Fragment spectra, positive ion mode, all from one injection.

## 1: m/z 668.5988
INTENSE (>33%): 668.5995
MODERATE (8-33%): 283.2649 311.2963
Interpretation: Probably Cer 42:3;O2, C42H79NO3, as [M+Na]+. Another ion of the same compound would help confirm this. (p = 0.82). Retention 23.8 min.

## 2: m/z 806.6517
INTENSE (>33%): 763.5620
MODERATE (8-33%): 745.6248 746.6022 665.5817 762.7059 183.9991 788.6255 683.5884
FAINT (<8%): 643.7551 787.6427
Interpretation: Tentative composition C46H89NNaO8+. Another ion of the same compound would help confirm this. Retention 23.9 min.

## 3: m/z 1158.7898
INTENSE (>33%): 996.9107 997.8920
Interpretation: Tentative composition C60H113NNaO18+. Another ion of the same compound would help confirm this. Retention 23.9 min.

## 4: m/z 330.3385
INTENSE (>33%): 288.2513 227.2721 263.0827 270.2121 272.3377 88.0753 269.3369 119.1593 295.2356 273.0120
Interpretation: Tentative composition C20H44NO2+. Some main peaks are unassigned, so the spectrum may be mixed. Retention 24.0 min.

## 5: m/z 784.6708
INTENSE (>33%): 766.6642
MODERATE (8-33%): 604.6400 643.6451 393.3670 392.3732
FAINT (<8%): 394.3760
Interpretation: Tentative composition C46H90NO8+. A better scan would help confirm this. Retention 23.7 min.

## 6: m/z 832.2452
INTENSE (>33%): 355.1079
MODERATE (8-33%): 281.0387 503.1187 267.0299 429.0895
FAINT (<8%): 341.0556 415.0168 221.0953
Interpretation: Reads as siloxane background ion. A better scan would help confirm this. (p = 0.93). Retention 23.8 min.

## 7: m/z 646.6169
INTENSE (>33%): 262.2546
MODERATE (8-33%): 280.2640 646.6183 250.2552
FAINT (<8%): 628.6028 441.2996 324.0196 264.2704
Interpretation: C42H80NO3+; most likely C42H79NO3 as [M+H]+. No structure assigned. A better scan would help confirm this. (p = 0.88). Retention 23.8 min.

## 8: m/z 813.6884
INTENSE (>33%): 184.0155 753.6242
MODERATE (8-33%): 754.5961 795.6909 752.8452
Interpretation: Composition C47H94N2O6P+; not identified further. A better scan would help confirm this. Retention 23.9 min.

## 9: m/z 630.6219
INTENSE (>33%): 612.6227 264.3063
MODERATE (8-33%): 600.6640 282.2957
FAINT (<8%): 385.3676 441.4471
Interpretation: Composition C42H80NO2+; not identified further. A better scan would help confirm this. Some main peaks are unassigned, so the spectrum may be mixed. Retention 23.7 min.

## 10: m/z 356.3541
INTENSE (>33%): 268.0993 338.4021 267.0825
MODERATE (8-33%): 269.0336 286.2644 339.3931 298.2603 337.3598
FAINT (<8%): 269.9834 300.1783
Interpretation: Tentative composition C22H46NO2+. Some main peaks are unassigned, so the spectrum may be mixed. Retention 23.8 min.

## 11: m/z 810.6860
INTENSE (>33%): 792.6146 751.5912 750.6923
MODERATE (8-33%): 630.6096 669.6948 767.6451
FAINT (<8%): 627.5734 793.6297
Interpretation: Tentative composition C48H92NO8+. A better scan would help confirm this. Retention 23.8 min.

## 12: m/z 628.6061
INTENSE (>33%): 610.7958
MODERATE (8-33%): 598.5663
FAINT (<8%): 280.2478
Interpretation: Tentative composition C42H78NO2+. A better scan would help confirm this. Some main peaks are unassigned, so the spectrum may be mixed. Retention 23.8 min.

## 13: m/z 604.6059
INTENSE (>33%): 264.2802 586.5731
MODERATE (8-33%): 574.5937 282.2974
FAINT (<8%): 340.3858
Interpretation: Tentative composition C40H78NO2+. Retention 23.7 min.

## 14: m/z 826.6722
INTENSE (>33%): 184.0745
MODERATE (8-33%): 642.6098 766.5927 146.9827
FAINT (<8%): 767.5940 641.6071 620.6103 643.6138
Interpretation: Fragment formulas: 641.6071 C47H77+, 184.0745 C5H15NO4P+. C48H93NO7P+; most likely C48H92NO7P as [M+H]+. No structure assigned. (p = 0.89). Retention 24.0 min.

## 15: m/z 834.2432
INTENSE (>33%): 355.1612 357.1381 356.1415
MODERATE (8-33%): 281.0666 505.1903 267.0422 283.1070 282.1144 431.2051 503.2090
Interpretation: Reads as siloxane background ion. A better scan would help confirm this. (p = 0.93). Retention 23.7 min.

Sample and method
Organism or sample type: Homo sapiens
Mass spectrometer: LTQ Orbitrap Velos
Run details: treatment: viral protein NSP13 plasmid; strain: HEK293T; time: 48 h; material: cells
Study: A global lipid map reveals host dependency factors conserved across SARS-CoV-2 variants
